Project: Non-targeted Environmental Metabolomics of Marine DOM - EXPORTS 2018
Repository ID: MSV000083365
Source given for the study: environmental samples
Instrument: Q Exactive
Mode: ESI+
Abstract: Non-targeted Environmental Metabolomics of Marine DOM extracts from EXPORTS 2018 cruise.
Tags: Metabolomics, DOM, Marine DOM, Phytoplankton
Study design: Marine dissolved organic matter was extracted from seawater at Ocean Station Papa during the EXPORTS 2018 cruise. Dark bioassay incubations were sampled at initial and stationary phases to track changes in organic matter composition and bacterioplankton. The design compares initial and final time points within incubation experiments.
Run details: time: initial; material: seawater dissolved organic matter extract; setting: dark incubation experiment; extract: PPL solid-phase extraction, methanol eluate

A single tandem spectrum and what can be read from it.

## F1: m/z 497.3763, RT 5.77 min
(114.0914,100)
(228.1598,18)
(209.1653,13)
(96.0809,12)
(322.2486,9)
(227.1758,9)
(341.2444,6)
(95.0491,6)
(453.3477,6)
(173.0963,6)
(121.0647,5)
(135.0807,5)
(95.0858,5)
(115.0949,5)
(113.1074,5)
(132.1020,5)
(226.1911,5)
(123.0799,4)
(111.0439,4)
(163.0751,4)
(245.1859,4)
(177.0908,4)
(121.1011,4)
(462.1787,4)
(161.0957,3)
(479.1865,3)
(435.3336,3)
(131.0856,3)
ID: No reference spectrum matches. No confident formula. Low-mass fragments fit 135.0807 C9H11O+, 121.0647 C8H9O+, 114.0914 C6H12NO+, 96.0809 C6H10N+, 95.0491 C6H7O+.
